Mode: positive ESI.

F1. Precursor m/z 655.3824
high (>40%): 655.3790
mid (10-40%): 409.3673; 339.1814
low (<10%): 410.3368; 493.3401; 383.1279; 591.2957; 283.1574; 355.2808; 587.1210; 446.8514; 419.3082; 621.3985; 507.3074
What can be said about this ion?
Ion formula probably C36H56NaO9+. A better scan would help confirm this. RT 5.4 min.

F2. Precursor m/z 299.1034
high (>40%): 223.0869 [C14H11N2O+ (C2H4O3 lost)]
mid (10-40%): 224.0916; 193.0741 [C10H11NO3+•]; 221.0668; 257.2375; 249.0636
low (<10%): 187.1144; 267.0754 [C15H11N2O3+ (CH4O lost)]; 187.0855 [C11H11N2O+]; 225.0912; 282.0888; 193.0434; 260.0604; 297.0338
Identity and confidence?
Ion formula probably C16H15N2O4+. A better scan would help confirm this. RT 3.3 min.

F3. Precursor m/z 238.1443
high (>40%): 178.1231 [C11H16NO+ (C2H4O2 lost)]
mid (10-40%): 179.1266; 238.1451 [C13H20NO3+ (precursor)]
low (<10%): 196.1335; 236.2368; 192.0124
Annotation?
C13H20NO3+; most likely C13H19NO3 as [M+H]+. No structure assigned. RT 4.9 min.

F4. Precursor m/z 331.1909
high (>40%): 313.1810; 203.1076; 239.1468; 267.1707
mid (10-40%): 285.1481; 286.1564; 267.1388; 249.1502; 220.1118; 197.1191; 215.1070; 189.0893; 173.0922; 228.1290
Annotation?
Ion formula probably C20H27O4+. RT 4.9 min.

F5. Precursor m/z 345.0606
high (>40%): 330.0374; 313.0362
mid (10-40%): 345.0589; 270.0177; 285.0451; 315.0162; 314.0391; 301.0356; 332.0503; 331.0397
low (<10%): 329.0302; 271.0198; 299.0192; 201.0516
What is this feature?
Ion formula probably C17H13O8+. RT 4.8 min.

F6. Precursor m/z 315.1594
high (>40%): 187.0752 [C12H11O2+]; 213.0919
mid (10-40%): 214.0925; 225.1207
low (<10%): 269.1612; 239.1407; 245.0559; 241.0252; 199.0909; 313.1601; 231.1231; 188.0752; 191.1856; 285.0638
Annotation?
Ion formula probably C19H23O4+. RT 5.0 min.

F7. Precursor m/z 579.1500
high (>40%): 313.0716 [C17H13O6+]; 379.0803 [C21H15O7+]
mid (10-40%): 337.0697 [C19H13O6+]; 283.0615; 314.0726; 397.0946; 380.0839; 323.0894; 415.1064; 309.0756 [C18H13O5+]
low (<10%): 361.0719 [C21H13O6+]; 315.0795; 297.0365; 351.0853 [C20H15O6+]
Best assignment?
C30H27O12+; most likely C30H26O12 as [M+H]+. No structure assigned. RT 4.4 min.

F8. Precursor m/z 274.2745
high (>40%): 274.2740 [C16H36NO2+ (precursor)]
mid (10-40%): 256.2642 [C16H34NO+ (H2O lost)]; 257.2682
low (<10%): 217.1207; 212.2414; 187.0695; 231.2479; 235.1006; 230.2441; 216.1211; 223.1184; 259.1299; 187.1185; 195.1189
Which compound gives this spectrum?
The ion is C16H36NO2+. A better scan would help confirm this. RT 5.3 min.
Ranked candidates: 0.06 Palmitic acid, CCCCCCCCCCCCCCCC(=O)O as [M+NH4]+ | 0.06 Lauryldiethanolamine, CCCCCCCCCCCCN(CCO)CCO as [M+H]+ | 0.88 something else

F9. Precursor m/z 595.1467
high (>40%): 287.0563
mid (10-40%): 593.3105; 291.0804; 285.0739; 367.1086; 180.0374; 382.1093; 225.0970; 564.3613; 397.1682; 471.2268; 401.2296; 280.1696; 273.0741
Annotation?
The ion is C30H27O13+. A better scan would help confirm this. RT 4.1 min.

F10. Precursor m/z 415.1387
high (>40%): 208.1088 [C12H16O3+•]; 193.0855 [C11H13O3+]
mid (10-40%): 209.1151; 179.0702 [C10H11O3+]; 177.0916 [C11H13O2+]; 194.0958
low (<10%): 233.0434 [C12H9O5+]; 208.0362; 209.0461; 192.0742; 207.0299; 389.2144; 195.0821; 193.0157
Annotation?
Ion formula probably C22H23O8+. RT 5.4 min.

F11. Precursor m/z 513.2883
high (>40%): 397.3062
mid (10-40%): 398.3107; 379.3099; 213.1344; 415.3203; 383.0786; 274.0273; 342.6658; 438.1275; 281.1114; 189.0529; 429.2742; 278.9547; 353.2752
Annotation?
Ion formula probably C27H45O7S+. A better scan would help confirm this. Some main peaks are unassigned, so the spectrum may be mixed. RT 4.8 min.

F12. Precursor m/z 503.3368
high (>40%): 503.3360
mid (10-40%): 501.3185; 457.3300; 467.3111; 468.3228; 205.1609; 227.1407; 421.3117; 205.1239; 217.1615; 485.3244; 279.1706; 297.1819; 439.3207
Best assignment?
The ion is C30H47O6+. RT 4.9 min.

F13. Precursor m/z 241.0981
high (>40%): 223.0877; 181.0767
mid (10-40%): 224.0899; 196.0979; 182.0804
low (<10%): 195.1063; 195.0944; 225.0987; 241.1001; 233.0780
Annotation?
Ion formula probably C14H13N2O2+. A better scan would help confirm this. RT 2.9 min.

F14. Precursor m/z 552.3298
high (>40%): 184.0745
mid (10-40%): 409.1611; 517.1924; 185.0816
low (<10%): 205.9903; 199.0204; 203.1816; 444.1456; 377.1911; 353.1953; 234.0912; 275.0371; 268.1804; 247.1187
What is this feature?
Ion formula probably C26H51NO9P+. A better scan would help confirm this. RT 5.3 min.

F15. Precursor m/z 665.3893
high (>40%): 503.3360 [C30H47O6+]
mid (10-40%): 504.3394; 467.3069
low (<10%): 457.3337; 563.1880; 189.1714; 378.0683; 517.6556; 422.3125; 639.1747; 482.0981; 211.1542; 217.1512; 319.2209
Best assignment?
Ion formula probably C36H57O11+. A better scan would help confirm this. RT 4.0 min.
Ranked candidates for C36H56O11 [M+H]+: 0.12 CC1CCC2(C(=O)OC3OC(CO)C(O)C(O)C3O)CCC3(C)C(=CCC4C5(C)CC(O)C(O)C(C)(C=O)C5CCC43C)C2C1(C)O | 0.88 something else

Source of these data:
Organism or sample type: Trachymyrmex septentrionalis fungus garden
Instrument: maXis
Extract: dichloromethane/methanol
Material: fungus garden
Method: C18 reversed phase, ESI, maXis Q-TOF
Data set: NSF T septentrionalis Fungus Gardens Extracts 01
